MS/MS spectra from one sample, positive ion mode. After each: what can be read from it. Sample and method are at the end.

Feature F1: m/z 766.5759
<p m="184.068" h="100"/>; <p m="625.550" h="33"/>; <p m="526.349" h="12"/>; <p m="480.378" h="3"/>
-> Tentative composition C44H81NO7P+. A better scan would help confirm this. Some main peaks are unassigned, so the spectrum may be mixed. Retention 1184 s.

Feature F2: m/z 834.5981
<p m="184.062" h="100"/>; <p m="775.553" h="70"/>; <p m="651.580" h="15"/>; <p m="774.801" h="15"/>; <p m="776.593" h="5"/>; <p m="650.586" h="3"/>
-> Tentative composition C48H85NO8P+. A better scan would help confirm this. Retention 1196 s.

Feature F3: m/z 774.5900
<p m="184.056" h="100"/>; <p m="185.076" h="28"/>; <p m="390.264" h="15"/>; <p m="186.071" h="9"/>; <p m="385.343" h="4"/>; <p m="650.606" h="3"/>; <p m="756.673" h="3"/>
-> Tentative composition C46H80NO8+. A better scan would help confirm this. Retention 1206 s.

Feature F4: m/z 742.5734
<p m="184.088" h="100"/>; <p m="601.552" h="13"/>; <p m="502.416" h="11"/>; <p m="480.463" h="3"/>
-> Tentative composition C42H81NO7P+. Retention 1210 s.

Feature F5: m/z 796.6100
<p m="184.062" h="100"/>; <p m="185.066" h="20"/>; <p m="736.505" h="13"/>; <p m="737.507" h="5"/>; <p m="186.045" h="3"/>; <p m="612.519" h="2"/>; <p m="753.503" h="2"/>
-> Tentative composition C46H85NO7P+. The selected precursor is its M+2 isotope peak. Retention 1210 s.

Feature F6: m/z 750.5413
<p m="390.241" h="100"/> C19H37NO5P+; <p m="364.257" h="43"/>; <p m="361.261" h="23"/> C22H35NO3+•; <p m="387.275" h="21"/>; <p m="732.534" h="18"/> C43H75NO6P+ loss of H2O; <p m="609.560" h="5"/> C42H73O2+ loss of CH4NO5P
-> Tentatively the lipid PE 38:4 (C43H78NO8P, [M+H-H2O]+). A better scan would help confirm this. Retention 1223 s.

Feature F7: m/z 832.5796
<p m="649.516" h="100"/>; <p m="146.982" h="39"/> C2H5NaO4P+; <p m="773.509" h="16"/> C43H75NaO8P+ loss of C3H9N; <p m="627.536" h="15"/> C41H71O4+; <p m="341.305" h="7"/> C21H41O3+; <p m="832.584" h="4"/> precursor; <p m="489.237" h="4"/> C25H39NaO6P+
-> Tentatively the lipid PC 38:4 (C46H84NO8P, [M+Na]+). Retention 1247 s.

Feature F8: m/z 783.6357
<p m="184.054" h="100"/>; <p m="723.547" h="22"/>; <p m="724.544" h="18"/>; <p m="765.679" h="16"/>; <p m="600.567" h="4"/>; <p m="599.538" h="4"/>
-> The ion is C45H88N2O6P+. A better scan would help confirm this. Retention 1251 s.

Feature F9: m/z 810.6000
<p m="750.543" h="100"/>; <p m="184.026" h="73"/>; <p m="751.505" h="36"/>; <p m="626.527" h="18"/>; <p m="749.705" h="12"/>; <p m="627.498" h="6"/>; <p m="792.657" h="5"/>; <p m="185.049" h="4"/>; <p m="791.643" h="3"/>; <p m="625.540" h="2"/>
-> Probably PC 38:4, C46H84NO8P, as [M+H]+. Some main peaks are unassigned, so the spectrum may be mixed. Retention 1270 s.

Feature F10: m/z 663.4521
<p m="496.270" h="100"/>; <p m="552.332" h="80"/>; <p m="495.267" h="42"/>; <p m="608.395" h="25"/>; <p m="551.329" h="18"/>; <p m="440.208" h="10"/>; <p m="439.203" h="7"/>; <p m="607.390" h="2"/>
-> [M+H]+ of C42H63O4P, probably Tris(2,4-di-tert-butylphenyl)phosphate, CC(C)(C)c1ccc(OP(=O)(Oc2ccc(C(C)(C)C)cc2C(C)(C)C)Oc2ccc(C(C)(C)C)cc2C(C)(C)C)c(C(C)(C)C)c1. Retention 1272 s.

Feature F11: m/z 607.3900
<p m="495.266" h="100"/> C30H40O4P+ loss of C8H16; <p m="551.329" h="26"/> C34H48O4P+ loss of C4H8; <p m="439.203" h="23"/> C26H32O4P+ loss of C12H24; <p m="383.141" h="3"/>
-> Ion C38H56O4P+, likely [M+H]+ of C38H55O4P; structure open. Likely class: Organic phosphoric acids and derivatives. Retention 1275 s.
Possible structures for C38H55O4P [M+H]+ (probability): CC(C)(C)c1ccc(OP(=O)(Oc2ccc(C(C)(C)C)cc2C(C)(C)C)Oc2ccc(C(C)(C)C)cc2C(C)(C)C)cc1 (in silico) 16%; (2-tert-butylphenyl) bis(2,4-ditert-butylphenyl) phosphate, CC(C)(C)c1ccc(OP(=O)(Oc2ccccc2C(C)(C)C)Oc2ccc(C(C)(C)C)cc2C(C)(C)C)c(C(C)(C)C)c1 4%; not listed 80%

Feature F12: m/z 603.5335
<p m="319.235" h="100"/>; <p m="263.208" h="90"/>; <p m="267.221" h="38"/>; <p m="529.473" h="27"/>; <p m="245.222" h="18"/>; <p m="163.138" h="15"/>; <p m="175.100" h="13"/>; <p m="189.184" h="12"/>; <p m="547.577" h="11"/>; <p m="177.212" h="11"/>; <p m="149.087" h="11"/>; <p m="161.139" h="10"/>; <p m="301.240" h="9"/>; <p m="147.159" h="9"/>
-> Tentative composition C39H71O4+. Retention 1280 s.

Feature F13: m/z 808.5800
<p m="625.516" h="100"/>; <p m="749.509" h="63"/> C41H75NaO8P+ loss of C3H9N; <p m="146.982" h="51"/> C2H5NaO4P+; <p m="184.073" h="47"/>; <p m="808.583" h="42"/> precursor; <p m="603.535" h="29"/> C39H71O4+; <p m="465.238" h="3"/>
-> Tentative composition C44H84NNaO8P+. Likely class: Glycerophospholipids. Retention 1281 s.

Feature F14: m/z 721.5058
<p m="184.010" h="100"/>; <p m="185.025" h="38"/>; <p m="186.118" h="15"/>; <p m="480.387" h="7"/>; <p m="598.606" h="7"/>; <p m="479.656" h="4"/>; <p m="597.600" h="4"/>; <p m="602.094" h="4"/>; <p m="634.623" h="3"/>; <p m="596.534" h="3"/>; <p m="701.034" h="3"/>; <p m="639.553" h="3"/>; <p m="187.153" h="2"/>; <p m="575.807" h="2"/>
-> Tentative composition C38H73O12+. A better scan would help confirm this. Some main peaks are unassigned, so the spectrum may be mixed. Retention 1283 s.

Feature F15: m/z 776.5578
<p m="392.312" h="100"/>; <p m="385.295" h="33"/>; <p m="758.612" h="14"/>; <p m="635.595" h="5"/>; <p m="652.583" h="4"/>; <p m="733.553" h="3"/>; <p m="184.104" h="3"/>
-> The ion is C45H79NO7P+. A better scan would help confirm this. Retention 1302 s.

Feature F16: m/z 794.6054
<p m="653.564" h="100"/> C40H78O4P+ loss of C6H7NO3; <p m="184.030" h="91"/>; <p m="735.553" h="48"/> C43H78NO6P+•; <p m="734.548" h="31"/> C43H77NO6P+ loss of C3H8O; <p m="526.287" h="12"/>; <p m="750.546" h="3"/>; <p m="652.600" h="3"/>; <p m="508.383" h="2"/>
-> Ion C46H85NO7P+, likely [M+H]+ of C46H84NO7P; structure open. Likely class: Glycerophospholipids. A better scan would help confirm this. Retention 1303 s.

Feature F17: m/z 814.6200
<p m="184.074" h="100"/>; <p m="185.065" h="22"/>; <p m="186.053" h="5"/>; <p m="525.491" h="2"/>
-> Tentative composition C46H87NO8P+. The selected precursor is its M+2 isotope peak. Retention 1303 s.

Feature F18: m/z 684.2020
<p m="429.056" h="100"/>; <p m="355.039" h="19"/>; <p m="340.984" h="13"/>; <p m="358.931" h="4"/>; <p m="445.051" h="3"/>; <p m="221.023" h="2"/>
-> Reads as siloxane background ion. A better scan would help confirm this. Retention 1305 s.

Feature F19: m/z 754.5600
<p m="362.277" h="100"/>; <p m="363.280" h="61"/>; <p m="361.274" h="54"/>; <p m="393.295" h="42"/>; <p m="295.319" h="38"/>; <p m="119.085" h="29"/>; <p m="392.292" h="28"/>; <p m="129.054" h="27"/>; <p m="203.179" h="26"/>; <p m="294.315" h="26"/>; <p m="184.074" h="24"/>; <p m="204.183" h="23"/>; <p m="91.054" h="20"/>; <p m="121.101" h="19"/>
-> Fragments with one fitting formula: 121.101 C9H13+, 119.085 C9H11+, 91.054 C7H7+. Commonly read as 91.054 (benzyl or tropylium), though other structures fit. Retention 1316 s.

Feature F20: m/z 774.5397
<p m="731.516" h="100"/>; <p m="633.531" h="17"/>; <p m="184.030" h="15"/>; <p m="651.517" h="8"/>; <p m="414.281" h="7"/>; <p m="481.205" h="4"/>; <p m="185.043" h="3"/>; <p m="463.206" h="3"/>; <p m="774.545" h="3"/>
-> Tentative composition C43H78NNaO7P+. A better scan would help confirm this. Retention 1318 s.

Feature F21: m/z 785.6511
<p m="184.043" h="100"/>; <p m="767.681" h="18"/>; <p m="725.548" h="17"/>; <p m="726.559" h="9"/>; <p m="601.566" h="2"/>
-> Probably SM 40:2;O2, C45H89N2O6P, as [M+H]+. A better scan would help confirm this. Retention 1322 s.

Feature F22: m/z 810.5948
<p m="751.525" h="100"/> C41H77NaO8P+ loss of C3H9N; <p m="627.548" h="17"/>; <p m="750.868" h="10"/>; <p m="183.996" h="2"/>
-> Tentative composition C44H86NNaO8P+. A better scan would help confirm this. Retention 1326 s.

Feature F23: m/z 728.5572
<p m="392.258" h="100"/> C26H34NO2+; <p m="337.232" h="23"/>; <p m="710.534" h="11"/>; <p m="390.270" h="4"/>
-> Probably PE 36:1, C41H80NO8P, as [M+H-H2O]+. A better scan would help confirm this. Retention 1328 s.

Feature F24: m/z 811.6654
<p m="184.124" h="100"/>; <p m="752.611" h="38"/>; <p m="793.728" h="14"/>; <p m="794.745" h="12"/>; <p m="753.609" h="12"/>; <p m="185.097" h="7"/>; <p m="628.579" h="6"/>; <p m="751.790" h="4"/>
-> Ion C47H92N2O6P+, likely [M+H]+ of C47H91N2O6P; structure open. A better scan would help confirm this. Retention 1332 s.

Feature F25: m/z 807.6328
<p m="624.569" h="100"/>; <p m="748.562" h="38"/> C42H80NNaO6P+ loss of C3H9N; <p m="146.982" h="10"/> C2H5NaO4P+; <p m="807.637" h="3"/> precursor; <p m="584.577" h="2"/>; <p m="602.587" h="2"/>
-> Tentatively the lipid SM 40:2;O2 (C45H89N2O6P, [M+Na]+). Retention 1342 s.

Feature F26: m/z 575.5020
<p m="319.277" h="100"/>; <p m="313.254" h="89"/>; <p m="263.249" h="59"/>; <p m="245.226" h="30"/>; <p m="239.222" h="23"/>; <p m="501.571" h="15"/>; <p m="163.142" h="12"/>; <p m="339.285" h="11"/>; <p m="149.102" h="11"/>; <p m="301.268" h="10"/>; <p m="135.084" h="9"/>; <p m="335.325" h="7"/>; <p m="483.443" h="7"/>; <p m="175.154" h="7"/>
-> Tentative composition C37H67O4+. Some main peaks are unassigned, so the spectrum may be mixed. Retention 1345 s.

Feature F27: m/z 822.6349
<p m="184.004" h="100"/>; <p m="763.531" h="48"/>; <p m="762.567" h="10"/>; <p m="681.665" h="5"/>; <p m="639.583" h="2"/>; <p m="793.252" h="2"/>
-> Tentative composition C48H89NO7P+. A better scan would help confirm this. Retention 1347 s.

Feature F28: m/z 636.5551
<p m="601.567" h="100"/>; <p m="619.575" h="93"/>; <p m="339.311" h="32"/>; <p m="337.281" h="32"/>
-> Tentative composition C39H74NO5+. A better scan would help confirm this. Some main peaks are unassigned, so the spectrum may be mixed. Retention 1349 s.

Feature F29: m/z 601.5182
<p m="601.519" h="100"/> precursor; <p m="95.085" h="34"/> C7H11+; <p m="109.101" h="24"/> C8H13+; <p m="121.101" h="18"/> C9H13+; <p m="545.493" h="17"/> C36H65O3+ loss of C3H4O; <p m="135.117" h="16"/> C10H15+; <p m="263.237" h="15"/> C18H31O+; <p m="123.117" h="15"/> C9H15+; <p m="527.482" h="11"/> C36H63O2+ loss of C3H6O2; <p m="97.101" h="11"/> C7H13+; <p m="149.133" h="11"/> C11H17+; <p m="265.253" h="9"/> C18H33O+; <p m="107.086" h="8"/> C8H11+; <p m="93.070" h="7"/> C7H9+
-> Tentative composition C39H69O4+. Retention 1350 s.

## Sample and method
MS platform: LTQ Velos ETD
Preparation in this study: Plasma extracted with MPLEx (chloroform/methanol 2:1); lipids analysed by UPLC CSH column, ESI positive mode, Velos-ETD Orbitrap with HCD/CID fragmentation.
Method: LC-MS/MS lipidomics, positive mode
Run type: pooled QC
Study: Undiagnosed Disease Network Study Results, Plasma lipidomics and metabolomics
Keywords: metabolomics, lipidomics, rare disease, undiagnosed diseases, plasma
